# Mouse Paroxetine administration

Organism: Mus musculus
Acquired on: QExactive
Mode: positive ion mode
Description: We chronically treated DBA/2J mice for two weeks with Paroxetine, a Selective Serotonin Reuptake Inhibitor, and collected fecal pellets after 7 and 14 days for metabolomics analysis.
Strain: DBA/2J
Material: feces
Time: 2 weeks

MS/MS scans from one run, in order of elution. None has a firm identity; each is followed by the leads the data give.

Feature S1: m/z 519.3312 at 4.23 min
strong (>30%): 119.086 [C9H11+] 140.068 145.102 [C11H13+] 161.133 [C12H17+] 187.149 [C14H19+] 201.165 [C15H21+]
medium (5-30%): 81.070 [C6H9+] 95.086 [C7H11+] 105.070 [C8H9+] 107.086 [C8H11+] 109.065 [C7H9O+] 109.101 [C8H13+] 121.102 [C9H13+] 131.086 [C10H11+] 133.101 [C10H13+] 135.081 [C9H11O+] 147.117 [C11H15+] 157.101 [C12H13+] 159.118 [C12H15+] 163.149 [C12H19+] 173.133 [C13H17+] 175.149 [C13H19+] 183.118 185.132 [C14H17+] 199.149 [C15H19+] 203.144 [C14H19O+] 205.159 [C14H21O+] 219.138 [C14H19O2+] 299.062 305.249 [C20H33O2+] 407.296 [C28H39O2+ (loss of C2H8O5)] 419.297 [C29H39O2+ (loss of CH8O5)] 429.311 437.304 [C29H41O3+ (loss of CH6O4)] 439.284 [C28H39O4+ (loss of C2H8O3)] 465.301 [C30H41O4+ (loss of 3 H2O)]
ID: Best ion formula, uncertain: C30H47O7+.

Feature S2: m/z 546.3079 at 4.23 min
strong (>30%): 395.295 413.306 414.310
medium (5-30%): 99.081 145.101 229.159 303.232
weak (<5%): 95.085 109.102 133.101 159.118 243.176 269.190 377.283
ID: Best ion formula, uncertain: C27H48NO8S+.

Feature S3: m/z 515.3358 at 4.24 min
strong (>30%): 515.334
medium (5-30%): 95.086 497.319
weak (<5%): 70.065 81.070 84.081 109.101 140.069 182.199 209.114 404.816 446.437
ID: Small ions: 109.101 C8H13+, 95.086 C7H11+, 84.081 C5H10N+, 81.070 C6H9+, 70.065 C4H8N+.

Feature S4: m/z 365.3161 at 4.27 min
strong (>30%): 70.066 [C4H8N+] 72.081 [C4H10N+] 330.279 [C22H36NO+ (loss of H2O + NH3)] 347.307 [C22H39N2O+ (loss of H2O)]
medium (5-30%): 67.055 [C5H7+] 81.070 [C6H9+] 89.108 [C4H13N2+] 91.054 [C7H7+] 93.070 [C7H9+] 95.086 [C7H11+] 105.070 [C8H9+] 107.086 [C8H11+] 119.086 [C9H11+] 126.053 126.092 [C7H12NO+] 133.101 [C10H13+] 138.128 [C9H16N+] 175.148 [C13H19+ (loss of C9H22N2O2)] 217.196 [C16H25+ (loss of C6H16N2O2)] 240.233 [C15H30NO+ (loss of C7H11NO)] 259.204 262.214 307.271 331.283 348.310
weak (<5%): 69.070 [C5H9+] 73.085 157.102 [C12H13+] 301.132 308.276 319.145 365.318 [C22H41N2O2+ precursor]
ID: Tentatively the lipid FA 18:3;O amide of putrescine (C22H40N2O2, [M+H]+).

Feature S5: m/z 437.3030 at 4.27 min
strong (>30%): 204.175 [C14H22N+] 267.207 [C15H27N2O2+ (loss of C9H14O3)] 276.195 [C17H26NO2+ (loss of C7H15NO3)] 339.229 [C18H31N2O4+ (loss of C6H10O)] 437.302 [C24H41N2O5+ precursor]
medium (5-30%): 55.055 [C4H7+] 71.086 [C5H11+] 81.070 [C6H9+] 83.086 [C6H11+] 84.081 [C5H10N+] 93.070 [C7H9+] 95.086 [C7H11+] 97.101 [C7H13+] 107.086 [C8H11+] 125.096 [C8H13O+] 130.086 [C6H12NO2+] 133.101 [C10H13+] 138.128 [C9H16N+] 145.101 [C11H13+] 159.117 [C12H15+] 161.133 [C12H17+] 173.132 [C13H17+] 175.148 [C13H19+] 185.133 [C14H17+] 187.148 [C14H19+] 189.113 [C9H17O4+] 201.164 [C15H21+] 205.178 258.185 [C17H24NO+ (loss of C7H17NO4)] 268.210 275.212 [C17H27N2O+ (loss of C7H14O4)] 277.199 321.217 [C18H29N2O3+ (loss of C6H12O2)] 340.231 374.269 [C23H36NO3+ (loss of CH5NO2)] 419.291 [C24H39N2O4+ (loss of H2O)]
ID: Best ion formula, uncertain: C24H41N2O5+.

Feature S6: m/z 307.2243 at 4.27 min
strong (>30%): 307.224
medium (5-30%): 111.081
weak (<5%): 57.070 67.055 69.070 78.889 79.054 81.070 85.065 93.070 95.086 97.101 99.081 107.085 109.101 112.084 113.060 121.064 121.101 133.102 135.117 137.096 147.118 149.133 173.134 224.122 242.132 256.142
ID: Small ions: 109.101 C8H13+, 107.085 C8H11+, 95.086 C7H11+, 93.070 C7H9+, 81.070 C6H9+, 69.070 C5H9+, 67.055 C5H7+.

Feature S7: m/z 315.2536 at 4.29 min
strong (>30%): 67.055 [C5H7+] 81.070 [C6H9+] 95.086 [C7H11+] 109.101 [C8H13+] 149.060
medium (5-30%): 55.055 [C4H7+] 69.070 [C5H9+] 71.050 [C4H7O+] 79.055 [C6H7+] 83.086 [C6H11+] 85.065 [C5H9O+] 93.070 [C7H9+] 97.101 [C7H13+] 99.081 [C6H11O+] 105.034 [C7H5O+] 105.070 [C8H9+] 107.086 [C8H11+] 119.086 [C9H11+ (loss of C9H24O4)] 121.101 [C9H13+ (loss of C9H22O4)] 123.117 [C9H15+ (loss of C9H20O4)] 133.101 [C10H13+ (loss of C8H22O4)] 135.117 [C10H15+ (loss of C8H20O4)] 137.133 [C10H17+ (loss of C8H18O4)] 147.081 [C10H11O+ (loss of C8H24O3)] 147.117 [C11H15+ (loss of C7H20O4)] 149.133 [C11H17+ (loss of C7H18O4)] 150.064 161.133 [C12H17+ (loss of C6H18O4)] 165.128 [C11H17O+ (loss of C7H18O3)] 179.143 243.211 [C18H27+ (loss of H8O4)] 261.222 [C18H29O+ (loss of 3 H2O)] 279.232 [C18H31O2+ (loss of 2 H2O)] 297.242 [C18H33O3+ (loss of H2O)]
weak (<5%): 82.074 145.101 [C11H13+ (loss of C7H22O4)]
ID: Ion C18H35O4+, likely [M+H]+ of C18H34O4; structure open. Likely class: Fatty Acyls.

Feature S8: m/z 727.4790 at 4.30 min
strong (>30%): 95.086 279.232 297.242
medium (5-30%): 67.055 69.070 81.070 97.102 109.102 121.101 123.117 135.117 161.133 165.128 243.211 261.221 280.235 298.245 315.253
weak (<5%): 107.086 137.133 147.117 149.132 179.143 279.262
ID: Small ions: 165.128 C11H17O+, 161.133 C12H17+, 135.117 C10H15+, 123.117 C9H15+, 121.101 C9H13+, 109.102 C8H13+, 97.102 C7H13+, 95.086 C7H11+, 81.070 C6H9+, 69.070 C5H9+, 67.055 C5H7+. Tentative formulas, best first: C43H67O9+, score 0.18.

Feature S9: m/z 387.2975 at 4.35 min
strong (>30%): 387.299 [C22H40N2NaO2+ precursor]
medium (5-30%): 81.070 [C6H9+] 89.060 95.086 [C7H11+] 109.102 [C8H13+] 121.102 [C9H13+] 305.140 369.245
weak (<5%): 57.034 [C3H5O+] 69.070 [C5H9+] 71.050 [C4H7O+] 79.055 [C6H7+] 90.055 [C3H8NO2+] 93.070 [C7H9+] 107.086 [C8H11+] 111.082 111.117 [C8H15+] 119.086 [C9H11+] 123.118 [C9H15+] 133.086 133.101 [C10H13+] 135.117 [C10H15+] 147.117 [C11H15+] 157.102 [C12H13+] 161.133 [C12H17+] 163.075 [C10H11O2+] 163.112 [C11H15O+] 177.112 264.125 277.217 [C18H29O2+ (loss of C4H11N2Na)] 307.263 370.248
ID: Best ion formula, uncertain: C22H40N2NaO2+. This ion alone may not settle the call.

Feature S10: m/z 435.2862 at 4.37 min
strong (>30%): 81.071 [C6H9+] 139.050 [C6H7N2O2+] 435.286 [C24H39N2O5+ precursor]
medium (5-30%): 55.055 [C4H7+] 62.061 [C2H8NO+] 67.055 [C5H7+] 69.071 [C5H9+] 79.055 [C6H7+] 93.070 [C7H9+] 95.086 [C7H11+] 97.101 [C7H13+] 107.086 [C8H11+] 109.102 [C8H13+] 121.040 [C6H5N2O+] 121.101 [C9H13+] 124.040 [C6H6NO2+] 133.102 [C10H13+] 134.027 139.112 [C9H15O+] 147.118 [C11H15+] 149.024 [C8H5O3+] 161.133 [C12H17+] 400.322 417.277 [C24H37N2O4+ (loss of H2O)]
weak (<5%): 77.111 79.915 83.086 [C6H11+]
ID: Best ion formula, uncertain: C24H39N2O5+.

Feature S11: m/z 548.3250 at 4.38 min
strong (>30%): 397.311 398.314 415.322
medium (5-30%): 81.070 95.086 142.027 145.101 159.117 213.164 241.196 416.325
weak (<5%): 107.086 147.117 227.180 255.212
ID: Ion C27H50NO8S+, likely [M+NH4]+ of C27H46O8S; structure open.

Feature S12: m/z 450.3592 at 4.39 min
strong (>30%): 397.311 [C27H41O2+ (loss of 2 H2O + NH3)] 415.321 [C27H43O3+ (loss of H2O + NH3)]
medium (5-30%): 81.070 [C6H9+] 95.086 [C7H11+] 97.101 [C7H13+] 107.086 [C8H11+] 109.101 [C8H13+] 119.086 [C9H11+] 121.101 [C9H13+] 133.101 [C10H13+] 145.101 [C11H13+] 147.117 [C11H15+] 159.117 [C12H15+] 161.133 [C12H17+] 199.149 [C15H19+] 201.164 [C15H21+] 213.163 [C16H21+] 215.180 [C16H23+] 241.195 [C18H25+] 255.211 289.217 [C19H29O2+ (loss of C8H19NO2)] 398.314 416.326
ID: Ion C27H48NO4+, likely [M+NH4]+ of C27H44O4; structure open. Likely class: Steroids and steroid derivatives.
Chance of each structure for C27H44O4 [M+NH4]+: 3beta,7alpha-Dihydroxy-5-cholestenoate, CC(CCCC(C)C1CCC2C3C(O)C=C4CC(O)CCC4(C)C3CCC12C)C(=O)O, p=0.17 | CC(CCCC(C)C1CCC2C3=CCC4CC(O)CCC4(C)C3CC(O)C21C)C(=O)O (in silico), p=0.03 | other, p=0.80

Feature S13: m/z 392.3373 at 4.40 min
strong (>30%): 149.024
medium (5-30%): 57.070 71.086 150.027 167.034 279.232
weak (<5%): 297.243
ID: Small ions: 71.086 C5H11+, 57.070 C4H9+.

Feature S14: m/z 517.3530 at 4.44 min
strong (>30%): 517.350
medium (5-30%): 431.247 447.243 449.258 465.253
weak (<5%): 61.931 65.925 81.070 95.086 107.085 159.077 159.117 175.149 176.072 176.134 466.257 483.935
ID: Best ion formula, uncertain: C31H49O6+. A better scan would help confirm this.

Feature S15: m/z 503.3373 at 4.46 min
strong (>30%): 95.086 [C7H11+] 107.086 [C8H11+] 109.102 [C8H13+] 119.086 [C9H11+] 121.102 [C9H13+] 145.101 [C11H13+] 147.117 [C11H15+] 159.117 [C12H15+] 175.148 [C13H19+] 187.149 [C14H19+] 233.154 [C15H21O2+] 435.249 449.305 [C30H41O3+ (loss of 3 H2O)] 467.318 [C30H43O4+ (loss of 2 H2O)]
medium (5-30%): 81.070 [C6H9+] 93.070 [C7H9+] 97.065 [C6H9O+] 105.070 [C8H9+] 118.087 123.117 [C9H15+] 125.097 [C8H13O+] 133.102 [C10H13+] 135.080 [C9H11O+] 135.117 [C10H15+] 161.133 [C12H17+] 171.116 [C13H15+] 173.132 [C13H17+] 189.164 [C14H21+] 199.149 [C15H19+] 201.164 [C15H21+] 217.160 [C15H21O+] 219.138 [C14H19O2+] 229.158 [C16H21O+] 231.175 [C16H23O+] 235.169 [C15H23O2+] 247.169 [C16H23O2+]
ID: Ion C30H47O6+, likely [M+H]+ of C30H46O6; structure open.

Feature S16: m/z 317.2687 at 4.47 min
strong (>30%): 69.070 [C5H9+] 81.070 [C6H9+] 83.086 [C6H11+] 95.086 [C7H11+] 97.101 [C7H13+] 109.101 [C8H13+] 111.117 [C8H15+] 121.101 [C9H13+ (loss of C9H24O4)] 245.227 [C18H29+ (loss of H8O4)] 263.237 [C18H31O+ (loss of 3 H2O)] 281.247 [C18H33O2+ (loss of 2 H2O)]
medium (5-30%): 55.055 [C4H7+] 57.070 [C4H9+] 67.055 [C5H7+] 71.086 [C5H11+] 93.070 [C7H9+] 97.065 [C6H9O+] 105.070 [C8H9+] 107.086 [C8H11+] 111.081 [C7H11O+] 119.086 [C9H11+ (loss of C9H26O4)] 123.117 [C9H15+ (loss of C9H22O4)] 125.133 [C9H17+ (loss of C9H20O4)] 133.101 [C10H13+ (loss of C8H24O4)] 135.117 [C10H15+ (loss of C8H22O4)] 147.117 [C11H15+ (loss of C7H22O4)] 149.133 [C11H17+ (loss of C7H20O4)] 151.112 [C10H15O+ (loss of C8H22O3)] 161.133 [C12H17+ (loss of C6H20O4)] 163.148 [C12H19+ (loss of C6H18O4)] 165.128 [C11H17O+ (loss of C7H20O3)] 175.148 179.143 189.164 193.159 264.241
ID: Likely 9,10-Dihydroxystearic acid, CCCCCCCCC(O)C(O)CCCCCCCC(=O)O or a close isomer (C18H36O4, [M+H]+). Likely class: Fatty Acyls.
